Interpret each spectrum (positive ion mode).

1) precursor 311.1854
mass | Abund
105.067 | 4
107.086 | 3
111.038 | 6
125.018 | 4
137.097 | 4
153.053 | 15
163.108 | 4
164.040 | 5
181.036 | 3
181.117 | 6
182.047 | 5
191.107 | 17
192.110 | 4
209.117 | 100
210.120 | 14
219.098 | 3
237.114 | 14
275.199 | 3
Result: Tentative composition C17H27O5+. A better scan would help confirm this. Retention time: 304 s.
Fragment ions: 209.117: C12H17O3+; 191.107: C12H15O2+

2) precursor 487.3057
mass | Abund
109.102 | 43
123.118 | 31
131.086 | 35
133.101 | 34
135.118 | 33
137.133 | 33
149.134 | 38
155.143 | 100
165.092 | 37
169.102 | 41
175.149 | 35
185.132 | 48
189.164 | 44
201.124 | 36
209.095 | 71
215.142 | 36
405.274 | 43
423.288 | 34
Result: Tentative composition C29H43O6+. A better scan would help confirm this. Retention time: 307 s.
Fragment ions: 423.288: C28H39O3+; 215.142: C15H19O+; 189.164: C14H21+; 185.132: C14H17+; 169.102: C13H13+; 165.092: C10H13O2+; 155.143: C10H19O+; 137.133: C10H17+; 135.118: C10H15+; 133.101: C10H13+; 131.086: C10H11+; 109.102: C8H13+

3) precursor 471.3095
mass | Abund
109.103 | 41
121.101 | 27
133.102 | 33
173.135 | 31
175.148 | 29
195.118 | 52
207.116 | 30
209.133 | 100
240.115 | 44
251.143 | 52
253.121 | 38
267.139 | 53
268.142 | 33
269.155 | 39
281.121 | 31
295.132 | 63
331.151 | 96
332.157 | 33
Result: Composition C29H43O5+; not identified further. A better scan would help confirm this. Retention time: 308 s.

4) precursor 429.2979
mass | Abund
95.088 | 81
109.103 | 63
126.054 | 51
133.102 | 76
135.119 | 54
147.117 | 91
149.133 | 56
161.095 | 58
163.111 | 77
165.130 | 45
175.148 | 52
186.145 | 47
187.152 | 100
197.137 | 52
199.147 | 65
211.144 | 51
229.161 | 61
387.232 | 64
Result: Tentative composition C27H41O4+. A better scan would help confirm this. Retention time: 311 s.

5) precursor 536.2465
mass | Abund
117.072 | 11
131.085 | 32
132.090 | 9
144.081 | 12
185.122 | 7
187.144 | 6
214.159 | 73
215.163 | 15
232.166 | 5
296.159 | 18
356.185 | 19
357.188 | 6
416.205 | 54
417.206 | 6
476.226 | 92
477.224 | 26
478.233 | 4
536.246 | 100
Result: Neutral losses: C2H4O2 to 476.226, C6H12O6 to 356.185. Fragments with one fitting formula: 144.081 C10H10N+, 131.085 C10H11+. Formula: undetermined. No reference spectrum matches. Retention time: 315 s.

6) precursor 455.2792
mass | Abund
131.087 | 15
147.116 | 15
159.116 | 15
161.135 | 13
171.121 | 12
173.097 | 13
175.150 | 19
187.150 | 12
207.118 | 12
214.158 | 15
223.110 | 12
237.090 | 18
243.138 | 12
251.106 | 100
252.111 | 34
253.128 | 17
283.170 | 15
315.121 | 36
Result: Tentative composition C28H39O5+. Retention time: 316 s.

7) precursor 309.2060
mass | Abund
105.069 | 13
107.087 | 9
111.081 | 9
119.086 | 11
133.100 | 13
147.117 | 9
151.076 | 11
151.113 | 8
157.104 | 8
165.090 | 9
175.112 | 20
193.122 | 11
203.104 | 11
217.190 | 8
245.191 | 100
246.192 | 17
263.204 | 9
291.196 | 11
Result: Composition C18H29O4+; not identified further. A better scan would help confirm this. Retention time: 327 s.
Fragment ions: 291.196: C18H27O3+; 245.191: C17H25O+; 193.122: C12H17O2+; 175.112: C12H15O+; 151.113: C10H15O+; 151.076: C9H11O2+; 147.117: C11H15+; 119.086: C9H11+; 111.081: C7H11O+; 105.069: C8H9+

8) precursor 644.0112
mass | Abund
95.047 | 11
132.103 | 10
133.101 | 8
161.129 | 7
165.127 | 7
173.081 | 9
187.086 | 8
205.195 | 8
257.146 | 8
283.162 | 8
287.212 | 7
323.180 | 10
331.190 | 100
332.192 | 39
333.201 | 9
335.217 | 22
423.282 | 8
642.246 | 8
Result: Fragments with one fitting formula: 133.101 C10H13+. Formula: undetermined. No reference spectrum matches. Retention time: 333 s.

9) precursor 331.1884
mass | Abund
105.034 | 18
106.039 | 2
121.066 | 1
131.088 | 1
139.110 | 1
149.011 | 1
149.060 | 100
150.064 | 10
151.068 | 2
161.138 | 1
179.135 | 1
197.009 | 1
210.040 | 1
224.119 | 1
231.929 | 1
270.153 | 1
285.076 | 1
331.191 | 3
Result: [M+Na]+ of C18H28O4; best candidate, uncertain: 2-(2-heptoxyethoxy)ethyl benzoate, CCCCCCCOCCOCCOC(=O)c1ccccc1. Retention time: 334 s.
Chance of each structure for C18H28O4 [M+Na]+: 2-(2-heptoxyethoxy)ethyl benzoate, CCCCCCCOCCOCCOC(=O)c1ccccc1 (0.57); something else (0.43)
Fragment ions: 331.191: C18H28NaO4+ precursor; 149.060: C9H9O2+; 105.034: C7H5O+

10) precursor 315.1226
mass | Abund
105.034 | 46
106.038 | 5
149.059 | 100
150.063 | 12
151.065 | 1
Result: [M+H]+ of C18H18O5, probably Diethylene glycol dibenzoate, O=C(OCCOCCOC(=O)c1ccccc1)c1ccccc1. Retention time: 336 s.
Chance of each structure for C18H18O5 [M+H]+: Diethylene glycol dibenzoate, O=C(OCCOCCOC(=O)c1ccccc1)c1ccccc1 (0.84); something else (0.16)
Fragment ions: 149.059: C9H9O2+; 105.034: C7H5O+ benzoyl

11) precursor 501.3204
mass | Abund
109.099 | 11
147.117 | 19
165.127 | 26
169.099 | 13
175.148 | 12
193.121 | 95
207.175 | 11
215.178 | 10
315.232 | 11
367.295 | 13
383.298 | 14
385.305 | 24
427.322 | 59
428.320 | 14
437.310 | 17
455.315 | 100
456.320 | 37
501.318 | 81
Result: C30H45O6+; most likely C30H44O6 as [M+H]+. No structure assigned. Retention time: 339 s.
Fragment ions: 501.318: C30H45O6+ precursor; 455.315: C29H43O4+; 427.322: C28H43O3+; 315.232: C21H31O2+; 215.178: C16H23+; 207.175: C14H23O+; 193.121: C12H17O2+; 175.148: C13H19+; 165.127: C11H17O+; 147.117: C11H15+

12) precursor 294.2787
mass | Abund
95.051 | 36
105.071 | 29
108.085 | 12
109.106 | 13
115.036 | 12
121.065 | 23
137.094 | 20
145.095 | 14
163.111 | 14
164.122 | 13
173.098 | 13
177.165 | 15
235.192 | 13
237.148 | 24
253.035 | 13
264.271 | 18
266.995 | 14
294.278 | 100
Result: Tentative composition C19H36NO+. A better scan would help confirm this. Retention time: 340 s.

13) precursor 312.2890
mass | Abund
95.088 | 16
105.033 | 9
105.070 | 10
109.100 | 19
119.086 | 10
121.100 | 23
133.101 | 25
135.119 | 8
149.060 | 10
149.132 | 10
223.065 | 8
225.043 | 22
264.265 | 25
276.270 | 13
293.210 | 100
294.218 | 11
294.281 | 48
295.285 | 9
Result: Composition C19H38NO2+; not identified further. Much of the strong signal is not assigned to this ion. Retention time: 341 s.

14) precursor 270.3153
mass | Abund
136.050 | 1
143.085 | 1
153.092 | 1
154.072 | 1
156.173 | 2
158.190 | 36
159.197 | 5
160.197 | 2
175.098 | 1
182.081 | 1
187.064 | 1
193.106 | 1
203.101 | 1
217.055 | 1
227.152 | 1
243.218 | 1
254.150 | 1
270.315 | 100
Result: Composition C18H40N+; not identified further. Likely class: Organonitrogen compounds. A better scan would help confirm this. Retention time: 345 s.
Fragment ions: 270.315: C18H40N+ precursor; 158.190: C10H24N+

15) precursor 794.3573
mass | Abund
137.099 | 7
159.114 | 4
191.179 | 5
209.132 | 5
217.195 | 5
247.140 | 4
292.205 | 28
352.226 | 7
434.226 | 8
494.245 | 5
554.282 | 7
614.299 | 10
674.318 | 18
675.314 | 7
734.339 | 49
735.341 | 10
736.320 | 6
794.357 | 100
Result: Tentative composition C39H56NO16+. Retention time: 345 s.
Fragment ions: 794.357: C39H56NO16+ precursor; 736.320: C36H50NO15+; 734.339: C37H52NO14+; 674.318: C35H48NO12+; 614.299: C26H48NO15+; 554.282: C24H44NO13+; 494.245: C18H40NO14+; 434.226: C31H30O2+•; 352.226: C23H30NO2+; 292.205: C21H26N+; 217.195: C16H25+; 209.132: C16H17+; 191.179: C14H23+

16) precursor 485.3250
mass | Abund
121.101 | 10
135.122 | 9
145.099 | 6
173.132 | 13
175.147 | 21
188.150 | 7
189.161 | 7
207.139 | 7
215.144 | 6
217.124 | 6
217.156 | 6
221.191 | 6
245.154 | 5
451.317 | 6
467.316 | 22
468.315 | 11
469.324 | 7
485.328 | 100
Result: Composition C30H45O5+; not identified further. Retention time: 346 s.

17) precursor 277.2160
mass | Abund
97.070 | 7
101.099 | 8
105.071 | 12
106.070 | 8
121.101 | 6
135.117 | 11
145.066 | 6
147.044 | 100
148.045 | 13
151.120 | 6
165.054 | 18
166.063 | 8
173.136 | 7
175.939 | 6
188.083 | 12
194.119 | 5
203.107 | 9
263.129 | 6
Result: Tentative composition C18H29O2+. Retention time: 347 s.

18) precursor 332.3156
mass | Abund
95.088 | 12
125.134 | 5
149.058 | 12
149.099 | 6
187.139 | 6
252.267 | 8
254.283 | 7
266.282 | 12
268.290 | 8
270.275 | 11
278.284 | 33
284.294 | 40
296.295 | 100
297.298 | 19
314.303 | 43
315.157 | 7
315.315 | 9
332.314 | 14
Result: C19H42NO3+; most likely C19H41NO3 as [M+H]+. No structure assigned. A better scan would help confirm this. Retention time: 348 s.
Fragment ions: 332.314: C19H42NO3+ precursor; 296.295: C19H38NO+; 284.294: C18H38NO+; 278.284: C19H36N+; 254.283: C17H36N+

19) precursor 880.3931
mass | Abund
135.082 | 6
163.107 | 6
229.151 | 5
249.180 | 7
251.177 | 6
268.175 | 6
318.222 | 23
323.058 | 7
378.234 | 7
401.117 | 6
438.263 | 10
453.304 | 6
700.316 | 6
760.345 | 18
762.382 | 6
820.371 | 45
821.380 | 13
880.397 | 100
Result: Neutral losses: C2H4O2 to 820.371. Fragments with one fitting formula: 163.107 C6H15N2O3+. Formula: undetermined. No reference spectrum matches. Retention time: 353 s.

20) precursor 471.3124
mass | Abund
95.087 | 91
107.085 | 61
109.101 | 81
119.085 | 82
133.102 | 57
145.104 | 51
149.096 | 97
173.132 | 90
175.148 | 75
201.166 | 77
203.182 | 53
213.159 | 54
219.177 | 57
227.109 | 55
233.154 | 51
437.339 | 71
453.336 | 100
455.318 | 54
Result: Tentative composition C29H43O5+. A better scan would help confirm this. Retention time: 355 s.

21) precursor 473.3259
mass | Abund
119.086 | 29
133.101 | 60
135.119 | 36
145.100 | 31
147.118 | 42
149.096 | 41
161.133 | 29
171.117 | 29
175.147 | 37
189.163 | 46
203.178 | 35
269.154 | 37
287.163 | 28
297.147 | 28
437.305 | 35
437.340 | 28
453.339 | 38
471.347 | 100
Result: Composition C29H45O5+; not identified further. A better scan would help confirm this. Retention time: 356 s.
Fragment ions: 437.305: C29H41O3+; 287.163: C18H23O3+; 269.154: C18H21O2+; 189.163: C14H21+; 171.117: C13H15+; 161.133: C12H17+; 149.096: C10H13O+; 133.101: C10H13+; 119.086: C9H11+

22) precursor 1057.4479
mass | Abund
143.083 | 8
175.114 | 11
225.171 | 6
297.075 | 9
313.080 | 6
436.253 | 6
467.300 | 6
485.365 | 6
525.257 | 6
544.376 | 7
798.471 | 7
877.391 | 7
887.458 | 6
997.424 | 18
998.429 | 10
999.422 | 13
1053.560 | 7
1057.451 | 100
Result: Tentative composition C48H74NaO24+. A better scan would help confirm this. Retention time: 358 s.

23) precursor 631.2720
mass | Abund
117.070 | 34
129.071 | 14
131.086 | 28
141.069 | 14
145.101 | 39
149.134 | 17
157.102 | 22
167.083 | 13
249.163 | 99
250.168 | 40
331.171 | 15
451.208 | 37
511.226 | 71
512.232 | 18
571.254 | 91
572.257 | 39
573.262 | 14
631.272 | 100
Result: Tentative composition C31H44NaO12+. Retention time: 360 s.
Fragment ions: 631.272: C31H44NaO12+ precursor; 571.254: C31H39O10+; 451.208: C25H32NaO6+; 331.171: C14H28NaO7+; 249.163: C19H21+; 145.101: C11H13+; 131.086: C10H11+; 129.071: C10H9+; 117.070: C9H9+

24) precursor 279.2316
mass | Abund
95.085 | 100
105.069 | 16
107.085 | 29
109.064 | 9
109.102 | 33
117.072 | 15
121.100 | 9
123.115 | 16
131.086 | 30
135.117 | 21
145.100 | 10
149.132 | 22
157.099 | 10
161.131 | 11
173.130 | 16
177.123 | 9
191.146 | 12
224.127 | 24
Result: Composition C18H31O2+; not identified further. A better scan would help confirm this. Retention time: 364 s.
Fragment ions: 149.132: C11H17+; 135.117: C10H15+; 131.086: C10H11+; 109.102: C8H13+; 107.085: C8H11+; 105.069: C8H9+; 95.085: C7H11+

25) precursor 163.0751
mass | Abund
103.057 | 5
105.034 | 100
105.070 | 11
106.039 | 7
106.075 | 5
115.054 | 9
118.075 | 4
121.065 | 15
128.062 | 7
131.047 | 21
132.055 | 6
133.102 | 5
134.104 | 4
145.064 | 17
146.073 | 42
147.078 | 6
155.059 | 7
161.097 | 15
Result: [M+H]+ of C10H10O2, probably Benzoylacetone, CC(=O)CC(=O)c1ccccc1. Retention time: 374 s.
Chance of each structure for C10H10O2 [M+H]+: Benzoylacetone, CC(=O)CC(=O)c1ccccc1 (0.75); something else (0.25)
Fragment ions: 146.073: C10H10O+•; 145.064: C10H9O+; 121.065: C8H9O+; 115.054: C9H7+; 105.070: C8H9+; 105.034: C7H5O+ benzoyl

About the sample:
Species: Atta texana
Instrument: maXis
Extract: dichloromethane-methanol (2:1)
Setting: fungus garden layer D
Material: fungus garden
Method: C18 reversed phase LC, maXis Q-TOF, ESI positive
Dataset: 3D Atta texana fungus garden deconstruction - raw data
Tags: Atta texana, Fungus-growing Atta texana
Accession: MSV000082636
